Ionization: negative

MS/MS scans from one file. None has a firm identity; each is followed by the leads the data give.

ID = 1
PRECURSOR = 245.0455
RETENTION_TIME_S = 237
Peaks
137.025;100% C7H5O3-
245.046;91% C13H9O5- precursor
109.030;56% C6H5O2-
END
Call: Ion C13H9O5-, likely [M-H]- of C13H10O5; structure open.

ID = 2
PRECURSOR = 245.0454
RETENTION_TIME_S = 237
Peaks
137.024;100% C7H5O3-
245.046;89% C13H9O5- precursor
109.029;57% C6H5O2-
END
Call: Ion C13H9O5-, likely [M-H]- of C13H10O5; structure open.

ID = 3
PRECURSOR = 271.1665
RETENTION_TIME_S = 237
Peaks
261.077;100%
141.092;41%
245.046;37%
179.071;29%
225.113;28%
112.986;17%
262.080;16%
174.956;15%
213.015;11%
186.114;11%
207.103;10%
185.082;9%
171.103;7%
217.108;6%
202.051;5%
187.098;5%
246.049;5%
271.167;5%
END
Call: Tentative composition C13H23N2O4-. A better scan would help confirm this. Much of the strong signal is not assigned to this ion.

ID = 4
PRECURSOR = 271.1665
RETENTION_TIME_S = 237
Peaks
271.167;100% C13H23N2O4- precursor
130.088;26% C6H12NO2-
199.182;26% C11H23N2O-
END
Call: Tentative composition C13H23N2O4-. Class: Carboxylic acids and derivatives.

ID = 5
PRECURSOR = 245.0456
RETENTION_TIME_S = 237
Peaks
245.046;100% C13H9O5- precursor
137.025;34% C7H5O3-
109.030;3% C6H5O2-
END
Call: Ion C13H9O5-, likely [M-H]- of C13H10O5; structure open.

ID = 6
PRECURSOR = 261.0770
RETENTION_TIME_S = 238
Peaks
139.040;100% C7H7O3-
261.077;91% C14H13O5- precursor
137.025;35% C7H5O3-
END
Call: violaceol-II, Cc1cc(O)c(Oc2cc(C)cc(O)c2O)c(O)c1 or a close isomer (C14H14O5, [M-H]-). Class: Benzene and substituted derivatives. A better scan would help confirm this.

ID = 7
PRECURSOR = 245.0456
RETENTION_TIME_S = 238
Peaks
245.046;100% C13H9O5- precursor
137.024;37% C7H5O3-
109.030;3% C6H5O2-
END
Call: Ion C13H9O5-, likely [M-H]- of C13H10O5; structure open.

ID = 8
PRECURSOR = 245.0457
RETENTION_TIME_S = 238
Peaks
245.046;100% C13H9O5- precursor
137.025;36% C7H5O3-
109.030;3% C6H5O2-
END
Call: Ion C13H9O5-, likely [M-H]- of C13H10O5; structure open.

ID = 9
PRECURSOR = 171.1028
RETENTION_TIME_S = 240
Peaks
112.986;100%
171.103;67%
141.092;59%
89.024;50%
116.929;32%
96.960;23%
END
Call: Tentative composition C9H15O3-.

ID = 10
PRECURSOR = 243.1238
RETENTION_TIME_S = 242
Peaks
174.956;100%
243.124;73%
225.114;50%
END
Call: Ion C12H19O5-, likely [M-H]- of C12H20O5; structure open.

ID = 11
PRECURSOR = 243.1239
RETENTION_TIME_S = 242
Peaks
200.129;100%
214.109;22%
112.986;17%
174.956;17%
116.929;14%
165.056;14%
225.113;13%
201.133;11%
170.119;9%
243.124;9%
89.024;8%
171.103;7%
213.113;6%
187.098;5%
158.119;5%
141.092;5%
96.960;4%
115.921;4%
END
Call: Composition C12H19O5-; not identified further. A better scan would help confirm this. Much of the strong signal is not assigned to this ion.

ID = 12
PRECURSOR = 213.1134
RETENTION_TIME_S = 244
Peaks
165.056;100% C9H9O3-
213.113;82% C11H17O4- precursor
166.059;10%
END
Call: Composition C11H17O4-; not identified further.

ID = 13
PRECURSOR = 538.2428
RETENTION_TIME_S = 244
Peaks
538.241;100% C23H41NO11P- precursor
187.097;33% C9H15O4-
125.097;30% C8H13O-
END
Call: Tentatively the lipid PE 18:2;O3 (C23H42NO11P, [M-H]-). A better scan would help confirm this.

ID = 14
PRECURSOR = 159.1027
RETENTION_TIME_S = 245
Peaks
113.097;100% C7H13O-
159.103;57% C8H15O3- precursor
141.092;3%
END
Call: Composition C8H15O3-; not identified further.

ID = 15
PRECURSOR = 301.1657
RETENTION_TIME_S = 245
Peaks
183.139;100% C11H19O2-
301.163;30% C15H25O6- precursor
227.129;7% C12H19O4-
END
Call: Ion C15H25O6-, likely [M-H]- of C15H26O6; structure open.

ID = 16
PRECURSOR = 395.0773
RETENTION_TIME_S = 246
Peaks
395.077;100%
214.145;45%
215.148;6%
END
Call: Composition C21H15O8-; not identified further. A better scan would help confirm this.

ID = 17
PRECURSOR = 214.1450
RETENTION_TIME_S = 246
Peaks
170.118;100% C9H16NO2-
214.145;60% C11H20NO3- precursor
130.087;45% C6H12NO2-
END
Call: Ion C11H20NO3-, likely [M-H]- of C11H21NO3; structure open. Class: Carboxylic acids and derivatives.

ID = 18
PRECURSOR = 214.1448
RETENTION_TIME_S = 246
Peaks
170.118;100% C9H16NO2-
130.087;48% C6H12NO2-
214.145;36% C11H20NO3- precursor
END
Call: Ion C11H20NO3-, likely [M-H]- of C11H21NO3; structure open. Class: Carboxylic acids and derivatives.

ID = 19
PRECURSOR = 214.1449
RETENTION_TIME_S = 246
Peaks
170.118;100% C9H16NO2-
214.144;41% C11H20NO3- precursor
130.087;31% C6H12NO2-
END
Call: Ion C11H20NO3-, likely [M-H]- of C11H21NO3; structure open. Class: Carboxylic acids and derivatives. A better scan would help confirm this.

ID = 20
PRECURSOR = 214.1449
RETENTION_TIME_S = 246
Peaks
170.118;100% C9H16NO2-
214.145;49% C11H20NO3- precursor
130.088;38% C6H12NO2-
END
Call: Ion C11H20NO3-, likely [M-H]- of C11H21NO3; structure open.

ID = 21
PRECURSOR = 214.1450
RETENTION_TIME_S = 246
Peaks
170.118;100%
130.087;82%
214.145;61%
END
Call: Composition C11H20NO3-; not identified further. A better scan would help confirm this.

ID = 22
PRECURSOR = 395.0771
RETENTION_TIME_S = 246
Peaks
351.087;100% C20H15O6-
395.077;76% C21H15O8- precursor
323.093;42% C19H15O5-
END
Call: Ion C21H15O8-, likely [M-H]- of C21H16O8; structure open.

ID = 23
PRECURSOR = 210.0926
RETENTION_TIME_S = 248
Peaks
195.069;100% C13H9NO-•
210.093;84% C14H12NO- precursor
194.061;10% C13H8NO-
END
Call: Ion C14H12NO-, likely [M-H]- of C14H13NO; structure open. Class: Indoles and derivatives.

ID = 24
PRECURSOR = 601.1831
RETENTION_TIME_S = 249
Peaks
300.088;100% C16H14NO5-
258.077;46% C14H12NO4-
END
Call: Composition C32H29N2O10-; not identified further. A better scan would help confirm this.

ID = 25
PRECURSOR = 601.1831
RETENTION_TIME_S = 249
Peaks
300.088;100% C16H14NO5-
258.077;46% C14H12NO4-
END
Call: Composition C32H29N2O10-; not identified further. A better scan would help confirm this.
